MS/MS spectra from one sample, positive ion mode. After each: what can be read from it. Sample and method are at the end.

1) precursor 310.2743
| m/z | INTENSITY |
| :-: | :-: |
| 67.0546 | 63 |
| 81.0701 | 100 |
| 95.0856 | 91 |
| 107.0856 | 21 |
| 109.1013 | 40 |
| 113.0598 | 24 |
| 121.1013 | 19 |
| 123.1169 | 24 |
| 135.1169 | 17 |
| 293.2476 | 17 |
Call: Tentatively the lipid FA 18:3 methyl ester (C19H32O2, [M+NH4]+). (p = 0.56). Eluted at 4.6 min.
Assigned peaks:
67.0546 C5H7+
81.0701 C6H9+
95.0856 C7H11+
107.0856 C8H11+
109.1013 C8H13+
113.0598 C6H9O2+
121.1013 C9H13+
123.1169 C9H15+
135.1169 C10H15+
293.2476 C19H33O2+ (NH3 lost)

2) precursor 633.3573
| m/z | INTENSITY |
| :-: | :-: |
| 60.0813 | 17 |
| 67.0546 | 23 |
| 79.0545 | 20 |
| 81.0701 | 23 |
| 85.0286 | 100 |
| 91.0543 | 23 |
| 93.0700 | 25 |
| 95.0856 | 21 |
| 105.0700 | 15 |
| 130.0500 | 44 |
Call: By mass alone: 130.0500 C5H8NO3+, 105.0700 C8H9+, 95.0856 C7H11+, 93.0700 C7H9+, 91.0543 C7H7+, 85.0286 C4H5O2+, 81.0701 C6H9+, 79.0545 C6H7+, 67.0546 C5H7+, 60.0813 C3H10N+. Commonly read as 91.0543 (benzyl or tropylium), 85.0286 (the acylcarnitine marker), though other structures fit. Formula candidates: C34H53N2O7S+ (score 0.44, explains 100%). Eluted at 4.6 min.

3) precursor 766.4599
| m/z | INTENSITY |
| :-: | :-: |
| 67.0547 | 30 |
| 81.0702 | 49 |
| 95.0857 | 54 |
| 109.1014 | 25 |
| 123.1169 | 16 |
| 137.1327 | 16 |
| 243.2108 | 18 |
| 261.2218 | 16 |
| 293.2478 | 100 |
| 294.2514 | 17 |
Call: By mass alone: 137.1327 C10H17+, 123.1169 C9H15+, 109.1014 C8H13+, 95.0857 C7H11+, 81.0702 C6H9+, 67.0547 C5H7+. Eluted at 4.6 min.

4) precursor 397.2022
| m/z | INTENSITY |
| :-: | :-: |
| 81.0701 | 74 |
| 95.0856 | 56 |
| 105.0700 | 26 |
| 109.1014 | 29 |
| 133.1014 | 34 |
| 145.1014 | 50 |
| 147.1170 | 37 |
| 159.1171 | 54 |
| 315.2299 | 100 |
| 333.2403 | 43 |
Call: Best ion formula, uncertain: C19H34NaO5S+. (p = 0.59). Eluted at 4.6 min.
Assigned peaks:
81.0701 C6H9+
95.0856 C7H11+
105.0700 C8H9+
109.1014 C8H13+
133.1014 C10H13+
145.1014 C11H13+
147.1170 C11H15+
159.1171 C12H15+
315.2299 C19H32NaO2+ (H2O3S lost)
333.2403 C19H34NaO3+ (O2S lost)

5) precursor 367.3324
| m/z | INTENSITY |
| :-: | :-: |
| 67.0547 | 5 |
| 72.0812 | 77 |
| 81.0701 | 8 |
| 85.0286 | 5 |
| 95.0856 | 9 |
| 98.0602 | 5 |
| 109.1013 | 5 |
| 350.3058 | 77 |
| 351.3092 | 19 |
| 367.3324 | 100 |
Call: Tentatively the lipid FA 18:2;O amide of putrescine (C22H42N2O2, [M+H]+). (p = 0.70). Eluted at 4.6 min.
Assigned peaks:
67.0547 C5H7+
72.0812 C4H10N+
81.0701 C6H9+
85.0286 C4H5O2+
95.0856 C7H11+
98.0602 C5H8NO+
109.1013 C8H13+
350.3058 C22H40NO2+ (NH3 lost)
367.3324 C22H43N2O2+ (precursor)

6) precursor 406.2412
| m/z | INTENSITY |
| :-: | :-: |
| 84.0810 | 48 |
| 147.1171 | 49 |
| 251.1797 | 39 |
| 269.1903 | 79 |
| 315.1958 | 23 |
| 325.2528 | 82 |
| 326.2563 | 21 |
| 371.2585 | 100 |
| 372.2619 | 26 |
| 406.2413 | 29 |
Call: By mass alone: 147.1171 C11H15+, 84.0810 C5H10N+. Commonly read as 84.0810 (lysine or pipecolate immonium), though other structures fit. Eluted at 4.6 min.

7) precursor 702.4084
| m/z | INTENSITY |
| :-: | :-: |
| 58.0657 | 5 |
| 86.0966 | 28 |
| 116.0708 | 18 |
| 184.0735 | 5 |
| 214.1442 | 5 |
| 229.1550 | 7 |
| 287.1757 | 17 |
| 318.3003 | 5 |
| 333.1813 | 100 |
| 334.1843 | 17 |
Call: Best ion formula, uncertain: C36H56N5O9+. Likely class: Carboxylic acids and derivatives. (p = 0.76). Eluted at 4.6 min.
Assigned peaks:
58.0657 C3H8N+
86.0966 C5H12N+
116.0708 C5H10NO2+
214.1442 C11H20NO3+
229.1550 C11H21N2O3+
287.1757 C17H23N2O2+
318.3003 C18H40NO3+
333.1813 C18H25N2O4+

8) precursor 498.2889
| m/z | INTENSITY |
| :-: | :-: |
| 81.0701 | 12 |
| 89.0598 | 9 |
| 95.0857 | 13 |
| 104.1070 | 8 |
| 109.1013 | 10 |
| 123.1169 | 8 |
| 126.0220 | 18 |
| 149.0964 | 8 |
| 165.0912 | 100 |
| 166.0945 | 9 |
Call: Ion C26H44NO6S+, likely [M+H]+ of C26H43NO6S; structure open. Likely class: Prenol lipids. (p = 0.81). Eluted at 4.6 min.
Assigned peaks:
81.0701 C6H9+
95.0857 C7H11+
104.1070 C5H14NO+
109.1013 C8H13+
123.1169 C9H15+
126.0220 C2H8NO3S+
149.0964 C10H13O+
165.0912 C10H13O2+
Possible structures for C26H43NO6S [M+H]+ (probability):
0.15 Cc1c(C)c2c(c(C)c1O)CCC(C)(CCCC(C)CCCC(C)C(=O)NCCS(=O)(=O)O)O2 (in silico)
0.85 none of these

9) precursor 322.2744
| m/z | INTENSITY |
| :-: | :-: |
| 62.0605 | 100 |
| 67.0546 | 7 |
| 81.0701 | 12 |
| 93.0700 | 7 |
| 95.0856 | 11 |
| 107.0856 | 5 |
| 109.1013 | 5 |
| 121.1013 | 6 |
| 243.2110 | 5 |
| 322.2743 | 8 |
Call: Tentatively the lipid NAE 18:3 (C20H35NO2, [M+H]+). (p = 0.98). Eluted at 4.6 min.
Assigned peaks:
62.0605 C2H8NO+
67.0546 C5H7+
81.0701 C6H9+
93.0700 C7H9+
95.0856 C7H11+
107.0856 C8H11+
109.1013 C8H13+
121.1013 C9H13+
243.2110 C18H27+ (C2H9NO2 lost)
322.2743 C20H36NO2+ (precursor)

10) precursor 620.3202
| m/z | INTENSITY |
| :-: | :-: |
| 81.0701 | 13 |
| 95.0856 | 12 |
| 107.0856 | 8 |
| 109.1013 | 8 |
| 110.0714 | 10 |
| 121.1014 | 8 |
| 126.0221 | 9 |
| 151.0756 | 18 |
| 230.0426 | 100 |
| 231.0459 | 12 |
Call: By mass alone: 151.0756 C9H11O2+, 121.1014 C9H13+, 110.0714 C5H8N3+, 109.1013 C8H13+, 107.0856 C8H11+, 95.0856 C7H11+, 81.0701 C6H9+. Eluted at 4.6 min.

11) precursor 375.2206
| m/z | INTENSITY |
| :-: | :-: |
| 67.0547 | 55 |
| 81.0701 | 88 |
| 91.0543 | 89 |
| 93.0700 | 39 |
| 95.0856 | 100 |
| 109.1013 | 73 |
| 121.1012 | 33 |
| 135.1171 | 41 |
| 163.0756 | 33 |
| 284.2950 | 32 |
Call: Best ion formula, uncertain: C19H35O5S+. Another ion of the same compound would help confirm this. (p = 0.70). Eluted at 4.6 min.
Assigned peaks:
67.0547 C5H7+
81.0701 C6H9+
91.0543 C7H7+
93.0700 C7H9+
95.0856 C7H11+
109.1013 C8H13+
121.1012 C9H13+
135.1171 C10H15+
163.0756 C10H11O2+

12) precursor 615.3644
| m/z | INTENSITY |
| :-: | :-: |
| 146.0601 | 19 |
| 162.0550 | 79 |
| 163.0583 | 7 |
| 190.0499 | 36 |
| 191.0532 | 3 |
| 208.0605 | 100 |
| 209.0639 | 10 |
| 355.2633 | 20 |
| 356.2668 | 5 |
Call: Best ion formula, uncertain: C34H51N2O8+. Likely class: Steroids and steroid derivatives. (p = 0.65). Eluted at 4.6 min.
Assigned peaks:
146.0601 C9H8NO+
162.0550 C9H8NO2+
190.0499 C10H8NO3+
208.0605 C10H10NO4+
355.2633 C24H35O2+

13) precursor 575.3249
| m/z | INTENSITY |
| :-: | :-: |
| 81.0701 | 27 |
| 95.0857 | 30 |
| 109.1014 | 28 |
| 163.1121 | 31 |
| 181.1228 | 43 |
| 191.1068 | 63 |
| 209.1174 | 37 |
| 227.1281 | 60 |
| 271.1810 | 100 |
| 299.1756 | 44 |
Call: By mass alone: 163.1121 C11H15O+, 109.1014 C8H13+, 95.0857 C7H11+, 81.0701 C6H9+. Eluted at 4.7 min.

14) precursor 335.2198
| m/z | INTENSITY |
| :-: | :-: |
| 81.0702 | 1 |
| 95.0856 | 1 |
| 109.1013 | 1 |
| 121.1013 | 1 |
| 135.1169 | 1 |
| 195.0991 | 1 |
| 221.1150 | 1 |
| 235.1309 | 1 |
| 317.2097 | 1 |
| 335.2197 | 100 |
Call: Ion C18H32NaO4+, likely [M+Na]+ of C18H32O4; structure open. (p = 0.84). Eluted at 4.7 min.
Assigned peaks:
81.0702 C6H9+
95.0856 C7H11+
109.1013 C8H13+
121.1013 C9H13+
135.1169 C10H15+
195.0991 C9H16NaO3+
221.1150 C11H18NaO3+
235.1309 C12H20NaO3+
317.2097 C18H30NaO3+ (H2O lost)
335.2197 C18H32NaO4+ (precursor)
Possible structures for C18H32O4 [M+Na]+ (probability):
0.07 9-hydroxy-9-[(1E,3Z)-nona-1,3-dienoxy]nonanoic acid, CCCCCC=CC=COC(O)CCCCCCCC(=O)O
0.93 none of these

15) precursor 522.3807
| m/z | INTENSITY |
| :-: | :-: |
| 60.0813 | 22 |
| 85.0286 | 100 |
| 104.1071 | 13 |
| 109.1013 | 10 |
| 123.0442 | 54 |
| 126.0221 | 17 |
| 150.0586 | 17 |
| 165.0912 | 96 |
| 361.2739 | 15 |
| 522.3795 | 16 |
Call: Ion C30H52NO6+, likely [M+H]+ of C30H51NO6; structure open. (p = 0.80). Eluted at 4.7 min.
Assigned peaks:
60.0813 C3H10N+
85.0286 C4H5O2+
104.1071 C5H14NO+
109.1013 C8H13+
123.0442 C7H7O2+
165.0912 C10H13O2+
361.2739 C23H37O3+
522.3795 C30H52NO6+ (precursor)
Possible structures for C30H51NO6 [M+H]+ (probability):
0.13 C[N+](C)(C)CC(CC(=O)[O-])OC(=O)CCCCCCCCCCCCCCCCc1cc(O)cc(O)c1 (in silico)
0.04 CC(CCCCCCCCCCCCCCc1cc(O)cc(O)c1)C(=O)OC(CC(=O)[O-])C[N+](C)(C)C (in silico)
0.83 none of these

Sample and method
Organism: Mus musculus
Instrument: Q Exactive
Material: feces
Method: C18 positive mode DDA Q Exactive
Dataset: Maternal Infant Mouse Antibiotics
Tags: antibiotics, milk
